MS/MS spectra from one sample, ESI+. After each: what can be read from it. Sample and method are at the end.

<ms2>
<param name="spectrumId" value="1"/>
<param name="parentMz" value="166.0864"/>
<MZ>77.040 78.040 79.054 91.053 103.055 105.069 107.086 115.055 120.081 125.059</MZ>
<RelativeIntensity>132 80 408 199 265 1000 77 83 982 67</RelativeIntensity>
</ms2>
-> Ion C9H12NO2+, likely [M+H]+ of C9H11NO2; structure open. Confidence 0.85. Observed at 6.7 min.
Chance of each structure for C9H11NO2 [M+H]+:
  16% Phenylalanine, NC(Cc1ccccc1)C(=O)O
  4% O=C1CC2C(C=CC23CC3)N1O
  80% something else
Peaks:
  79.054 = C6H7+
  91.053 = C7H7+
  103.055 = C8H7+
  105.069 = C8H9+
  107.086 = C8H11+
  120.081 = C8H10N+
  125.059 = C7H9O2+

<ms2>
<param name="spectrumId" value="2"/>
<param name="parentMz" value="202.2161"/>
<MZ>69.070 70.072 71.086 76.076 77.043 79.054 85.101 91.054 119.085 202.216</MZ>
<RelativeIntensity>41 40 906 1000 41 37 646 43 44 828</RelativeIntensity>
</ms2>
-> Ion C12H28NO+, likely [M+H]+ of C12H27NO; structure open. Confidence 0.85. Observed at 6.7 min.
Peaks:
  69.070 = C5H9+
  71.086 = C5H11+
  76.076 = C3H10NO+
  85.101 = C6H13+
  202.216 = C12H28NO+ precursor

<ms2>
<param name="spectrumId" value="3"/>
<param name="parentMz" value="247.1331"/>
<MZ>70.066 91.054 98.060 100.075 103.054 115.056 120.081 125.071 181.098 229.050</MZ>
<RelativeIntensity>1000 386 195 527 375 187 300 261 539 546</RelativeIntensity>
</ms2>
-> Fragments with one fitting formula: 103.054 C8H7+, 91.054 C7H7+, 70.066 C4H8N+. Commonly read as 91.054 (benzyl or tropylium), 70.066 (proline immonium), though other structures fit. Observed at 6.7 min.

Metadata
Species: Penicillium citrinum
Instrument: impact II
Preparation in this study: Fungal extracts analyzed on a Bruker Impact II QTOF mass spectrometer.
Material: fungal extract
Dataset: Set of Amazonian fungal strains part 3
